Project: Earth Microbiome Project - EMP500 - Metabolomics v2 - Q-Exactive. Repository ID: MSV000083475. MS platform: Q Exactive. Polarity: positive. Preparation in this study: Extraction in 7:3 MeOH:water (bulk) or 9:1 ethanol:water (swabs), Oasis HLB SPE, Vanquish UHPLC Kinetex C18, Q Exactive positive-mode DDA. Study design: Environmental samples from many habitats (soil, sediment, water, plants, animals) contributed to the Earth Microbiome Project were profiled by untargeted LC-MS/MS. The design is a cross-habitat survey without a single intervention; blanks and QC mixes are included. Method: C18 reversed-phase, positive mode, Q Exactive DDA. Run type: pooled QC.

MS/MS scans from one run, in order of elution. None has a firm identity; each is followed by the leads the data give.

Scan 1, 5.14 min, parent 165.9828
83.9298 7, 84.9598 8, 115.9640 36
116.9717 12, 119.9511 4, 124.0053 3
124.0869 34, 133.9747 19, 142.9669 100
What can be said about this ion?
Reads as inorganic or metal-containing ion. Estimated probability 0.80.

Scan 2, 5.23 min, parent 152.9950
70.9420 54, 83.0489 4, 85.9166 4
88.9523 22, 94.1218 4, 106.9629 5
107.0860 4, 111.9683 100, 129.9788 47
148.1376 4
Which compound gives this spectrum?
Reads as inorganic or metal-containing ion. Estimated probability 0.80.

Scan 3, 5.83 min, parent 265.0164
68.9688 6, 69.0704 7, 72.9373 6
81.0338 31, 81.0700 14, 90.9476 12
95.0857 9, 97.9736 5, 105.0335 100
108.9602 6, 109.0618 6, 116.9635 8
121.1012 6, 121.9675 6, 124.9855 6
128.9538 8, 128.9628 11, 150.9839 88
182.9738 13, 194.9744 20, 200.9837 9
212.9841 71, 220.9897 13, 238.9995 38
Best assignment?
Probably not a sample metabolite as such: iron adduct ion, FeC11H13O4+. Estimated probability 0.84.

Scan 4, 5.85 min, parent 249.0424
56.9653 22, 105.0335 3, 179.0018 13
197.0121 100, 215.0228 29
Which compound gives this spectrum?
Reads as metal adduct ion. Estimated probability 0.65.

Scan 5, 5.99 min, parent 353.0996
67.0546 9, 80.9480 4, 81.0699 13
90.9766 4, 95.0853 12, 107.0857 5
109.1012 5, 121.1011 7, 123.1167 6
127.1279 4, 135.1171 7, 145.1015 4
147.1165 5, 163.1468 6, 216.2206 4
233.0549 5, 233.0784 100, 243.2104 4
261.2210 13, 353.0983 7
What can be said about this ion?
Best ion formula, uncertain: C18H18NaO6+. Estimated probability 0.58.
Peak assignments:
  67.0546 = C5H7+
  81.0699 = C6H9+
  95.0853 = C7H11+
  107.0857 = C8H11+
  109.1012 = C8H13+
  121.1011 = C9H13+
  135.1171 = C10H15+
  145.1015 = C11H13+
  147.1165 = C11H15+
  233.0784 = C11H14NaO4+
  353.0983 = precursor

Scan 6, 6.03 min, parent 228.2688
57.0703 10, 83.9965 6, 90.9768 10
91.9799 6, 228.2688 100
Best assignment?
Best ion formula, uncertain: C15H34N+.

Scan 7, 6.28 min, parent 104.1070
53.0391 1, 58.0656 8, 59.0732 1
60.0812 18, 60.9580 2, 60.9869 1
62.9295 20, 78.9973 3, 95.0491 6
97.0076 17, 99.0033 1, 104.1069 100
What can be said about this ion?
The ion is C5H14NO+. May be an in-source fragment.

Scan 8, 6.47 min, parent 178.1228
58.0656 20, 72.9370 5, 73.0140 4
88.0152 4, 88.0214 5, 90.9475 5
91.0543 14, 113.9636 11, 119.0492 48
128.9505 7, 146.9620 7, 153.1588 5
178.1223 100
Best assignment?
The ion is C11H16NO+. This scan alone may not settle the call. Estimated probability 0.97.
Possible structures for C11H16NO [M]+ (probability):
  (2-formylphenyl)methyl-trimethylazanium, C[N+](C)(C)Cc1ccccc1C=O: 0.25
  trimethyl(phenacyl)azanium, C[N+](C)(C)CC(=O)c1ccccc1: 0.15
  (3-formylphenyl)methyl-trimethylazanium, C[N+](C)(C)Cc1cccc(C=O)c1: 0.09
  (4-formylphenyl)methyl-trimethylazanium, C[N+](C)(C)Cc1ccc(C=O)cc1: 0.06
  something else: 0.45
Peak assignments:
  58.0656 = C3H8N+
  91.0543 = C7H7+ loss of C4H9NO
  119.0492 = C8H7O+ loss of C3H9N
  178.1223 = precursor

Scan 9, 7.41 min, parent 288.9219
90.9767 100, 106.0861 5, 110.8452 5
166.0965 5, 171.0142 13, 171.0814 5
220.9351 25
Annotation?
Reads as inorganic or metal-containing ion. Estimated probability 0.80.

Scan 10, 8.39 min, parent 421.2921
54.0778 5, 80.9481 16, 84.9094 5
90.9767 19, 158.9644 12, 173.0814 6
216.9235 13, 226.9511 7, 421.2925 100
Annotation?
Best ion formula, uncertain: C23H42NaO5+. This scan alone may not settle the call.

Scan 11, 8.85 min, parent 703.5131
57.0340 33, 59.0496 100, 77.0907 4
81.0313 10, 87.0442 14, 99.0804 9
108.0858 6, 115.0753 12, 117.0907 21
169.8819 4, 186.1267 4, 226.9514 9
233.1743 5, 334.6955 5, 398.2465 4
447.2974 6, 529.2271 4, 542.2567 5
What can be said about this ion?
Low-mass fragments fit 117.0907 C6H13O2+, 115.0753 C6H11O2+, 99.0804 C6H11O+, 87.0442 C4H7O2+, 59.0496 C3H7O+.

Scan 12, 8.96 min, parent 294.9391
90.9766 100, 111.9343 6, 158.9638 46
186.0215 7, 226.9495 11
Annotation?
Reads as inorganic or metal-containing ion. Estimated probability 0.80.

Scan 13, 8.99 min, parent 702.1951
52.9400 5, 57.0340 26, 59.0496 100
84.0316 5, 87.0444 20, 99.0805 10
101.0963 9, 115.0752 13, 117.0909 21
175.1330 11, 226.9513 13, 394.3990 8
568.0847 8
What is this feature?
Low-mass fragments fit 117.0909 C6H13O2+, 115.0752 C6H11O2+, 101.0963 C6H13O+, 99.0805 C6H11O+, 87.0444 C4H7O2+, 59.0496 C3H7O+, 57.0340 C3H5O+.

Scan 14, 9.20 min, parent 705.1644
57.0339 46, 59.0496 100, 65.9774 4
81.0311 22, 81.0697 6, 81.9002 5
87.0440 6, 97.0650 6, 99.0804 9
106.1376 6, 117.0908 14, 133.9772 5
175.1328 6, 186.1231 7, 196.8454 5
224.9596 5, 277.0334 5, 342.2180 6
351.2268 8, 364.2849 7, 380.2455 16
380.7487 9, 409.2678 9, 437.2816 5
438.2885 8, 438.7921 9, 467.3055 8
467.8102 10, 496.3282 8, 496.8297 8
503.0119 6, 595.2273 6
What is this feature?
Low-mass fragments fit 117.0908 C6H13O2+, 99.0804 C6H11O+, 97.0650 C6H9O+, 87.0440 C4H7O2+, 81.0697 C6H9+, 59.0496 C3H7O+, 57.0339 C3H5O+.

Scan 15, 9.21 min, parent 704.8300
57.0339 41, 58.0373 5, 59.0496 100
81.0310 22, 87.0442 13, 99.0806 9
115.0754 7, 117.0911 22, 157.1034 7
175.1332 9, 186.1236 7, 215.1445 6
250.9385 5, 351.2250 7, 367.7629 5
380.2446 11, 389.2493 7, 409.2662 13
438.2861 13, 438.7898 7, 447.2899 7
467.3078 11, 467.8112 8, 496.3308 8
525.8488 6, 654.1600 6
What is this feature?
Low-mass fragments fit 117.0911 C6H13O2+, 115.0754 C6H11O2+, 99.0806 C6H11O+, 87.0442 C4H7O2+, 59.0496 C3H7O+, 57.0339 C3H5O+.

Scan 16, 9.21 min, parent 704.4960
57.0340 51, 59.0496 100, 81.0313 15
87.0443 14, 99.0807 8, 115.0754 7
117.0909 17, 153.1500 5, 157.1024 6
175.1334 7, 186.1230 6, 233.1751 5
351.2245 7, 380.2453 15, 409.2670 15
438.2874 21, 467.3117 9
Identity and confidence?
Low-mass fragments fit 117.0909 C6H13O2+, 115.0754 C6H11O2+, 99.0807 C6H11O+, 87.0443 C4H7O2+, 59.0496 C3H7O+, 57.0340 C3H5O+.
